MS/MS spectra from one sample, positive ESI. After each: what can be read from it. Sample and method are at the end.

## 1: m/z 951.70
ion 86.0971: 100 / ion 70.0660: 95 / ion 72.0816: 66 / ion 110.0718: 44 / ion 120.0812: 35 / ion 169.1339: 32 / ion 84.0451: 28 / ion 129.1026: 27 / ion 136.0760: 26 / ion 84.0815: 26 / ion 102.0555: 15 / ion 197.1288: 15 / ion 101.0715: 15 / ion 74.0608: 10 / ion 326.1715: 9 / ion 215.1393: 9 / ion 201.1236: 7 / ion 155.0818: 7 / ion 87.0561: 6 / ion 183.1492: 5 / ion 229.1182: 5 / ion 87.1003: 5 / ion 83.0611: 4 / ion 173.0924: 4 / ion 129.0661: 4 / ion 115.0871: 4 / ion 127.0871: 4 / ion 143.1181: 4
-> By mass alone: 169.1339 C9H17N2O+, 155.0818 C7H11N2O2+, 136.0760 C8H10NO+, 102.0555 C4H8NO2+, 101.0715 C4H9N2O+, 87.0561 C3H7N2O+, 86.0971 C5H12N+, 84.0815 C5H10N+, 84.0451 C4H6NO+, 74.0608 C3H8NO+, 72.0816 C4H10N+, 70.0660 C4H8N+. Often a marker: 136.0760 (tyrosine immonium), 86.0971 (leucine or isoleucine immonium), 84.0815 (lysine or pipecolate immonium); isomers are possible. Formula: undetermined. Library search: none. Retention time: 8.6 min.

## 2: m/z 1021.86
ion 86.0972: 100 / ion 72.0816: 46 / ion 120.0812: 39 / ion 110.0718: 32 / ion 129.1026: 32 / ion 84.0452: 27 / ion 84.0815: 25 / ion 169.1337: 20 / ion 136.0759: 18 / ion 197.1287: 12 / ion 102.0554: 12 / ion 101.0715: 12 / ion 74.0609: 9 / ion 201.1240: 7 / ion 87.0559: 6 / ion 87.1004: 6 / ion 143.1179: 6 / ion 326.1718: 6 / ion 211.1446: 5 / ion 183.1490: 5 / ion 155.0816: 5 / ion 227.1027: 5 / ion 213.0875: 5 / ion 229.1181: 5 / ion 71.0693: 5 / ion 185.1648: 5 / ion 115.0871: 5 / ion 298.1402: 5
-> By mass alone: 136.0759 C8H10NO+, 102.0554 C4H8NO2+, 101.0715 C4H9N2O+, 87.0559 C3H7N2O+, 86.0972 C5H12N+, 84.0815 C5H10N+, 84.0452 C4H6NO+, 74.0609 C3H8NO+, 72.0816 C4H10N+. Often a marker: 136.0759 (tyrosine immonium), 86.0972 (leucine or isoleucine immonium), 84.0815 (lysine or pipecolate immonium); isomers are possible. Formula: undetermined. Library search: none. Retention time: 8.6 min.

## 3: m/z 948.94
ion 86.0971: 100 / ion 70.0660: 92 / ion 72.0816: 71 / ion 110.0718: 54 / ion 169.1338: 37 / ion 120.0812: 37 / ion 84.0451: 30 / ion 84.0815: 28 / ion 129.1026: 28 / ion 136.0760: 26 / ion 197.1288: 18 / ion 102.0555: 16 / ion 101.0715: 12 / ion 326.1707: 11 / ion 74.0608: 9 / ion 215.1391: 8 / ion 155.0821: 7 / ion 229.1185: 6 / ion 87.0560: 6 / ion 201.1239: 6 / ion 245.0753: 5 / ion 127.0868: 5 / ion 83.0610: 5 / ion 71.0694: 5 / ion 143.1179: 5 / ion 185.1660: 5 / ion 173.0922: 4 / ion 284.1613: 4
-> By mass alone: 155.0821 C7H11N2O2+, 136.0760 C8H10NO+, 127.0868 C6H11N2O+, 110.0718 C5H8N3+, 102.0555 C4H8NO2+, 101.0715 C4H9N2O+, 87.0560 C3H7N2O+, 86.0971 C5H12N+, 84.0815 C5H10N+, 84.0451 C4H6NO+, 74.0608 C3H8NO+, 72.0816 C4H10N+, 70.0660 C4H8N+. Often a marker: 136.0760 (tyrosine immonium), 110.0718 (histidine immonium), 86.0971 (leucine or isoleucine immonium); isomers are possible. Formula: undetermined. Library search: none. Retention time: 8.6 min.

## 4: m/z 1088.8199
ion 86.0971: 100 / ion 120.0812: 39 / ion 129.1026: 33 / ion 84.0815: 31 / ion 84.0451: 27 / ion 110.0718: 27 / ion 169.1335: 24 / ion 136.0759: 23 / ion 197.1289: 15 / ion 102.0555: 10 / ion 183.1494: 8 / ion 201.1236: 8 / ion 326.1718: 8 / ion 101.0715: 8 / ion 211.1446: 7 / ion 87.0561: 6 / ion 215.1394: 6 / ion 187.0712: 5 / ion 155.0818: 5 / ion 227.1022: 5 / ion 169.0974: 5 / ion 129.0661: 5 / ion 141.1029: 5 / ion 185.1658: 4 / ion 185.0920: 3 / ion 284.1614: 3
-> By mass alone: 155.0818 C7H11N2O2+, 136.0759 C8H10NO+, 102.0555 C4H8NO2+, 101.0715 C4H9N2O+, 87.0561 C3H7N2O+, 86.0971 C5H12N+, 84.0815 C5H10N+, 84.0451 C4H6NO+. Often a marker: 136.0759 (tyrosine immonium), 86.0971 (leucine or isoleucine immonium), 84.0815 (lysine or pipecolate immonium); isomers are possible. Formula: undetermined. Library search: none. Retention time: 8.7 min.

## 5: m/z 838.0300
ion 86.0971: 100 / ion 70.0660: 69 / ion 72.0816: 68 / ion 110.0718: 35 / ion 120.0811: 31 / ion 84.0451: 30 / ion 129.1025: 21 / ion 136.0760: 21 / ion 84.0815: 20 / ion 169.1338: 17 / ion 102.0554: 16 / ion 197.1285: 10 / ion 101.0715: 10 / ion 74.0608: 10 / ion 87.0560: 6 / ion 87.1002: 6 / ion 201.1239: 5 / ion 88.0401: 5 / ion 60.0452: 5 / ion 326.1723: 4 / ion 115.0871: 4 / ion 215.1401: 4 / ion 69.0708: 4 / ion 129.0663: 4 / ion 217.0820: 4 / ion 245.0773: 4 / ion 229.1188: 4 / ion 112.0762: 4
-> By mass alone: 136.0760 C8H10NO+, 102.0554 C4H8NO2+, 101.0715 C4H9N2O+, 87.0560 C3H7N2O+, 86.0971 C5H12N+, 84.0815 C5H10N+, 84.0451 C4H6NO+, 74.0608 C3H8NO+, 72.0816 C4H10N+, 70.0660 C4H8N+. Often a marker: 136.0760 (tyrosine immonium), 86.0971 (leucine or isoleucine immonium), 84.0815 (lysine or pipecolate immonium); isomers are possible. Formula: undetermined. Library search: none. Retention time: 8.7 min.

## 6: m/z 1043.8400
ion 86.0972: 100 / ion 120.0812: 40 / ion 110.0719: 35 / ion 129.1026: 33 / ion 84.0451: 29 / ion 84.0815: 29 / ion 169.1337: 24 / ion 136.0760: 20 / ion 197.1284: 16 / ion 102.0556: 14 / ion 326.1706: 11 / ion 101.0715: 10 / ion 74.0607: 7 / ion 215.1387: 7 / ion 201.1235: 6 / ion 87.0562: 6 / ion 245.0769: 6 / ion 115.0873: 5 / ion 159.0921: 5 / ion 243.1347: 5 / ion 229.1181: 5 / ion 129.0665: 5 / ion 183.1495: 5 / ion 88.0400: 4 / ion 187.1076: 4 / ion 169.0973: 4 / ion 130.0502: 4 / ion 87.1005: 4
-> By mass alone: 159.0921 C10H11N2+, 136.0760 C8H10NO+, 115.0873 C5H11N2O+, 102.0556 C4H8NO2+, 101.0715 C4H9N2O+, 87.0562 C3H7N2O+, 86.0972 C5H12N+, 84.0815 C5H10N+, 84.0451 C4H6NO+, 74.0607 C3H8NO+. Often a marker: 136.0760 (tyrosine immonium), 86.0972 (leucine or isoleucine immonium), 84.0815 (lysine or pipecolate immonium); isomers are possible. Formula: undetermined. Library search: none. Retention time: 8.7 min.

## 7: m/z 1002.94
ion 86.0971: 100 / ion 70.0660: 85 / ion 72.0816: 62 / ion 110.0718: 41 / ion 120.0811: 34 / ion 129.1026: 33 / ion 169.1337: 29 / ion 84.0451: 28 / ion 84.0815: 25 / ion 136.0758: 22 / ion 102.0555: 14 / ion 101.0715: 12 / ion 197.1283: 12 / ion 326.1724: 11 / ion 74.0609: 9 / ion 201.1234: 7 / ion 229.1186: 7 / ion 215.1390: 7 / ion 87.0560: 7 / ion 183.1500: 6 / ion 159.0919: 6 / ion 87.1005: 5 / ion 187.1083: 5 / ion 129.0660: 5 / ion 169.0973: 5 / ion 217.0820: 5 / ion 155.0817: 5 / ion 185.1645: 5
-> By mass alone: 159.0919 C10H11N2+, 129.0660 C5H9N2O2+, 102.0555 C4H8NO2+, 101.0715 C4H9N2O+, 87.0560 C3H7N2O+, 86.0971 C5H12N+, 84.0815 C5H10N+, 84.0451 C4H6NO+, 74.0609 C3H8NO+, 72.0816 C4H10N+, 70.0660 C4H8N+. Often a marker: 86.0971 (leucine or isoleucine immonium), 84.0815 (lysine or pipecolate immonium), 84.0451 (glutamate or glutamine fragment); isomers are possible. Formula: undetermined. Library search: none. Retention time: 8.7 min.

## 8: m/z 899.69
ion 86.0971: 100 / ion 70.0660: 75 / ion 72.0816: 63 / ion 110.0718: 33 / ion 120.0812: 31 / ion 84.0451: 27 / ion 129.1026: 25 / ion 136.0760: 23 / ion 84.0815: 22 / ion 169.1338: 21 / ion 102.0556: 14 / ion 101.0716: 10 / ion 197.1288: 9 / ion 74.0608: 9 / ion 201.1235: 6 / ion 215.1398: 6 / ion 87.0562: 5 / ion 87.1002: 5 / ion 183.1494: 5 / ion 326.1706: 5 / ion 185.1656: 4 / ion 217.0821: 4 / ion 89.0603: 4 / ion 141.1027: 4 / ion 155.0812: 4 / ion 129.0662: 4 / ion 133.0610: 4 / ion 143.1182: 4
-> By mass alone: 136.0760 C8H10NO+, 102.0556 C4H8NO2+, 101.0716 C4H9N2O+, 87.0562 C3H7N2O+, 86.0971 C5H12N+, 84.0815 C5H10N+, 84.0451 C4H6NO+, 74.0608 C3H8NO+, 72.0816 C4H10N+, 70.0660 C4H8N+. Often a marker: 136.0760 (tyrosine immonium), 86.0971 (leucine or isoleucine immonium), 84.0815 (lysine or pipecolate immonium); isomers are possible. Formula: undetermined. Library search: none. Retention time: 8.7 min.

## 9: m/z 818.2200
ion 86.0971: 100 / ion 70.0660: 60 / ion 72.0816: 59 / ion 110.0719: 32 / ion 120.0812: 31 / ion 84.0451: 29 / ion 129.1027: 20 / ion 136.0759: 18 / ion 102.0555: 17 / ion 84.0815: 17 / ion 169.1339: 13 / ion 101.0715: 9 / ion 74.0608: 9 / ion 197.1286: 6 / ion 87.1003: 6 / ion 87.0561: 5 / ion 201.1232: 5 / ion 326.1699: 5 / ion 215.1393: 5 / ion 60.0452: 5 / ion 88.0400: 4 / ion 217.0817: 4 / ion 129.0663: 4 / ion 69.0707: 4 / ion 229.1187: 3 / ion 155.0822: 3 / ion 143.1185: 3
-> By mass alone: 169.1339 C9H17N2O+, 136.0759 C8H10NO+, 102.0555 C4H8NO2+, 101.0715 C4H9N2O+, 86.0971 C5H12N+, 84.0815 C5H10N+, 84.0451 C4H6NO+, 74.0608 C3H8NO+, 72.0816 C4H10N+, 70.0660 C4H8N+. Often a marker: 136.0759 (tyrosine immonium), 86.0971 (leucine or isoleucine immonium), 84.0815 (lysine or pipecolate immonium); isomers are possible. Formula: undetermined. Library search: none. Retention time: 8.7 min.

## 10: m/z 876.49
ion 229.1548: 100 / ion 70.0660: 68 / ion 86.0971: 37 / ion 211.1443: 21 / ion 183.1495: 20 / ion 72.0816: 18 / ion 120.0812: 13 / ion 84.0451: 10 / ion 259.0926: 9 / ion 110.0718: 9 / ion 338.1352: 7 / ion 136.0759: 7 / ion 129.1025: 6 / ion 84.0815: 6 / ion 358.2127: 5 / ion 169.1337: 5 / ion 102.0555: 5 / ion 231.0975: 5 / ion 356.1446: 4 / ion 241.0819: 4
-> By mass alone: 136.0759 C8H10NO+, 86.0971 C5H12N+, 84.0815 C5H10N+, 84.0451 C4H6NO+, 72.0816 C4H10N+, 70.0660 C4H8N+. Often a marker: 86.0971 (leucine or isoleucine immonium), 70.0660 (proline immonium); isomers are possible. Formula: undetermined. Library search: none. Retention time: 8.7 min.

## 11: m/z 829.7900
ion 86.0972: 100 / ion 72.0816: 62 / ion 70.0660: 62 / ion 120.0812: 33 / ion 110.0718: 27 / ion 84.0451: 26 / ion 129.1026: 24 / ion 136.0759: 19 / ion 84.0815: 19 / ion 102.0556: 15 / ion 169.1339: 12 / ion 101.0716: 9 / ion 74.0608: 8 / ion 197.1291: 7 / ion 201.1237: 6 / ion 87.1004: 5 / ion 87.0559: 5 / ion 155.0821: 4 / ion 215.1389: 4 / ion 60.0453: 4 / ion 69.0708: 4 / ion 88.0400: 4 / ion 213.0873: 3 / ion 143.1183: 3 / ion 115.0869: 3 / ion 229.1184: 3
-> By mass alone: 169.1339 C9H17N2O+, 136.0759 C8H10NO+, 102.0556 C4H8NO2+, 101.0716 C4H9N2O+, 87.0559 C3H7N2O+, 86.0972 C5H12N+, 84.0815 C5H10N+, 84.0451 C4H6NO+, 74.0608 C3H8NO+, 72.0816 C4H10N+, 70.0660 C4H8N+. Often a marker: 136.0759 (tyrosine immonium), 86.0972 (leucine or isoleucine immonium), 84.0815 (lysine or pipecolate immonium); isomers are possible. Formula: undetermined. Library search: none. Retention time: 8.7 min.

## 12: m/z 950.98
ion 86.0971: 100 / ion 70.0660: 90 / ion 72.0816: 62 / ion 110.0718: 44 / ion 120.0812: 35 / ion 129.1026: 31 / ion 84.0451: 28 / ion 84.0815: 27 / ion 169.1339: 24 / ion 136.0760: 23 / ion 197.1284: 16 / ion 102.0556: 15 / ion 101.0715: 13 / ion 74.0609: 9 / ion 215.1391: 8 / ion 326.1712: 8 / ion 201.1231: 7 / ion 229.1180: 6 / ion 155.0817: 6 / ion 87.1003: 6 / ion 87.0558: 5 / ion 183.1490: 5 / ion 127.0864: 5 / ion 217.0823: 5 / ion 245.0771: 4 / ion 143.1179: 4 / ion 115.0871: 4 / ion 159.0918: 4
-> By mass alone: 169.1339 C9H17N2O+, 136.0760 C8H10NO+, 110.0718 C5H8N3+, 102.0556 C4H8NO2+, 101.0715 C4H9N2O+, 87.0558 C3H7N2O+, 86.0971 C5H12N+, 84.0815 C5H10N+, 84.0451 C4H6NO+, 74.0609 C3H8NO+, 72.0816 C4H10N+, 70.0660 C4H8N+. Often a marker: 136.0760 (tyrosine immonium), 110.0718 (histidine immonium), 86.0971 (leucine or isoleucine immonium); isomers are possible. Formula: undetermined. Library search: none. Retention time: 8.7 min.

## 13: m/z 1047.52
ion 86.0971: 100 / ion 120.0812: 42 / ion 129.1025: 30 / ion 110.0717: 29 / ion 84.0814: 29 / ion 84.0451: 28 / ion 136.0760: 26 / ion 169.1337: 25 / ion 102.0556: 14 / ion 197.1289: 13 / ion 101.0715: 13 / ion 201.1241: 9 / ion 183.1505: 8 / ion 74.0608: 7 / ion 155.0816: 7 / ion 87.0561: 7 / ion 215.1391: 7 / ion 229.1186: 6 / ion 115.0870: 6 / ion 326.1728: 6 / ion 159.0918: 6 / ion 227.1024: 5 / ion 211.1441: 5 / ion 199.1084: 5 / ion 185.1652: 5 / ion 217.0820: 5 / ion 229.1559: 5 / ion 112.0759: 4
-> By mass alone: 159.0918 C10H11N2+, 136.0760 C8H10NO+, 115.0870 C5H11N2O+, 110.0717 C5H8N3+, 102.0556 C4H8NO2+, 101.0715 C4H9N2O+, 87.0561 C3H7N2O+, 86.0971 C5H12N+, 84.0814 C5H10N+, 84.0451 C4H6NO+, 74.0608 C3H8NO+. Often a marker: 136.0760 (tyrosine immonium), 110.0717 (histidine immonium), 86.0971 (leucine or isoleucine immonium); isomers are possible. Formula: undetermined. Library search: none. Retention time: 8.7 min.

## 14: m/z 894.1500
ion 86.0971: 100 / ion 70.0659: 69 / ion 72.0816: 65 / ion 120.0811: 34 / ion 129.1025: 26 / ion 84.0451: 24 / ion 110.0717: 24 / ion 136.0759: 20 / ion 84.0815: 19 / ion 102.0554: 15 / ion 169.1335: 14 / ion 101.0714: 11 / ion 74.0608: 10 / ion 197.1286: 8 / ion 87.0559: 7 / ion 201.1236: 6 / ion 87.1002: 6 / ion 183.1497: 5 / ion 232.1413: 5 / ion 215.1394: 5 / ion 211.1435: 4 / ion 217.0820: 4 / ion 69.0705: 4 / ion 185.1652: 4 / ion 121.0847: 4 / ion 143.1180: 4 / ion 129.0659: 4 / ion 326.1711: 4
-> By mass alone: 136.0759 C8H10NO+, 110.0717 C5H8N3+, 102.0554 C4H8NO2+, 101.0714 C4H9N2O+, 87.0559 C3H7N2O+, 86.0971 C5H12N+, 84.0815 C5H10N+, 84.0451 C4H6NO+, 74.0608 C3H8NO+, 72.0816 C4H10N+, 70.0659 C4H8N+. Often a marker: 136.0759 (tyrosine immonium), 110.0717 (histidine immonium), 86.0971 (leucine or isoleucine immonium); isomers are possible. Formula: undetermined. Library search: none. Retention time: 8.7 min.

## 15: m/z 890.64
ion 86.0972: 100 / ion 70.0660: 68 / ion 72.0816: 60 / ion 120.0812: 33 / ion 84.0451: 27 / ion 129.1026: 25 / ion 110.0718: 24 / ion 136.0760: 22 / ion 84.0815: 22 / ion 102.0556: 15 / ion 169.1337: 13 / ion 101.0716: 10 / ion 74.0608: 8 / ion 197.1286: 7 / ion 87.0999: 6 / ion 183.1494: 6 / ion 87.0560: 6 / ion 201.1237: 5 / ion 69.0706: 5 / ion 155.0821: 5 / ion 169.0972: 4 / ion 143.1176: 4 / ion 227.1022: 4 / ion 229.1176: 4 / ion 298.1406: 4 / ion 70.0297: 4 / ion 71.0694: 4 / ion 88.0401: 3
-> By mass alone: 136.0760 C8H10NO+, 102.0556 C4H8NO2+, 101.0716 C4H9N2O+, 87.0560 C3H7N2O+, 86.0972 C5H12N+, 84.0815 C5H10N+, 84.0451 C4H6NO+, 74.0608 C3H8NO+, 72.0816 C4H10N+, 70.0660 C4H8N+. Often a marker: 136.0760 (tyrosine immonium), 86.0972 (leucine or isoleucine immonium), 84.0815 (lysine or pipecolate immonium); isomers are possible. Formula: undetermined. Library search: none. Retention time: 8.7 min.

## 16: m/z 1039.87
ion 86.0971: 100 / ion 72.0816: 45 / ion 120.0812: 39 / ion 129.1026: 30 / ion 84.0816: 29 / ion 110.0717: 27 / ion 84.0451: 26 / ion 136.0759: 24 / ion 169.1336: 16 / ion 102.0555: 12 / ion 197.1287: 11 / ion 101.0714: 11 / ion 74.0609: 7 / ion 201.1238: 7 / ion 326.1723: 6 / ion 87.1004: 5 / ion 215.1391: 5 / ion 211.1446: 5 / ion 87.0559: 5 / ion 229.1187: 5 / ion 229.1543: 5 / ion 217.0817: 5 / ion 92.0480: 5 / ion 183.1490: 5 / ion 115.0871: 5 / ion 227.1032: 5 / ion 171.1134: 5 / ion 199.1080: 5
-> By mass alone: 136.0759 C8H10NO+, 110.0717 C5H8N3+, 102.0555 C4H8NO2+, 101.0714 C4H9N2O+, 87.0559 C3H7N2O+, 86.0971 C5H12N+, 84.0816 C5H10N+, 84.0451 C4H6NO+, 74.0609 C3H8NO+, 72.0816 C4H10N+. Often a marker: 136.0759 (tyrosine immonium), 110.0717 (histidine immonium), 86.0971 (leucine or isoleucine immonium); isomers are possible. Formula: undetermined. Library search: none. Retention time: 8.7 min.

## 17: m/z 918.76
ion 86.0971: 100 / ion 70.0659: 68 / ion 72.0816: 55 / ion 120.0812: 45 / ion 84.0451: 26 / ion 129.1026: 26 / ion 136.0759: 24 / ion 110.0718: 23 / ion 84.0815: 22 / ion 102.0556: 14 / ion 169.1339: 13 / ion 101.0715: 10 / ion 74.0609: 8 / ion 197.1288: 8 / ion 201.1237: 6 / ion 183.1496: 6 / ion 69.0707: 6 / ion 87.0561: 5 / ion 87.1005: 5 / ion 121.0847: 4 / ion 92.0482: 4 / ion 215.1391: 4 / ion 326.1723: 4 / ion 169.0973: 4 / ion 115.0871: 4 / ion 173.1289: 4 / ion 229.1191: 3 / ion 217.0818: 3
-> By mass alone: 169.1339 C9H17N2O+, 136.0759 C8H10NO+, 102.0556 C4H8NO2+, 101.0715 C4H9N2O+, 87.0561 C3H7N2O+, 86.0971 C5H12N+, 84.0815 C5H10N+, 84.0451 C4H6NO+, 74.0609 C3H8NO+, 72.0816 C4H10N+, 70.0659 C4H8N+, 69.0707 C5H9+. Often a marker: 136.0759 (tyrosine immonium), 86.0971 (leucine or isoleucine immonium), 84.0815 (lysine or pipecolate immonium); isomers are possible. Formula: undetermined. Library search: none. Retention time: 8.7 min.

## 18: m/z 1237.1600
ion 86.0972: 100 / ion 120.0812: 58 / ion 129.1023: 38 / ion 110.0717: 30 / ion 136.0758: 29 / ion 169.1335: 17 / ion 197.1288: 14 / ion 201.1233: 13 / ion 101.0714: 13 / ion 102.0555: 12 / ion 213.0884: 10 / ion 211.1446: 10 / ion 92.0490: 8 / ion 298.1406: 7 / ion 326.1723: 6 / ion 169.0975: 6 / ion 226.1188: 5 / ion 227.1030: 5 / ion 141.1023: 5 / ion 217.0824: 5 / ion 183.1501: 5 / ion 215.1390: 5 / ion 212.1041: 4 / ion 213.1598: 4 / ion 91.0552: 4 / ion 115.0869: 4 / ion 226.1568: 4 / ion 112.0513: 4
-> By mass alone: 110.0717 C5H8N3+, 102.0555 C4H8NO2+, 101.0714 C4H9N2O+, 92.0490 C6H6N+, 86.0972 C5H12N+. Often a marker: 110.0717 (histidine immonium), 86.0972 (leucine or isoleucine immonium); isomers are possible. Formula: undetermined. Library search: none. Retention time: 8.7 min.

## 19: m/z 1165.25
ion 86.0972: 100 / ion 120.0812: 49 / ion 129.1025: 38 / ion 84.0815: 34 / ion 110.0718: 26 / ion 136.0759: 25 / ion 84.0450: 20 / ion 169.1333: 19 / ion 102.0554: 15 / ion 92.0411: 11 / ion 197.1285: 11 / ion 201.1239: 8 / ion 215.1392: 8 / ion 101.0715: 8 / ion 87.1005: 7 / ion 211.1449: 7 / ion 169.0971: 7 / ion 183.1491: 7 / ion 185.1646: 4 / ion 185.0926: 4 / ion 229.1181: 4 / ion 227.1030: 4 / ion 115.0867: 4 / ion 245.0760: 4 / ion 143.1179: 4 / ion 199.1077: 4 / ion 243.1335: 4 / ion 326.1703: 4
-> By mass alone: 136.0759 C8H10NO+, 102.0554 C4H8NO2+, 101.0715 C4H9N2O+, 86.0972 C5H12N+, 84.0815 C5H10N+, 84.0450 C4H6NO+. Often a marker: 136.0759 (tyrosine immonium), 86.0972 (leucine or isoleucine immonium), 84.0815 (lysine or pipecolate immonium); isomers are possible. Formula: undetermined. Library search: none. Retention time: 8.7 min.

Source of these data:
Species: Nostoc punctiforme
Acquired on: Q Exactive
Preparation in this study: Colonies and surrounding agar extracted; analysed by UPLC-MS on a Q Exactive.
Run details: genotype: pks2 knockout; strain: ATCC 29133 (PCC 73102)
Project: Nostoc punctiforme ATCC 29133
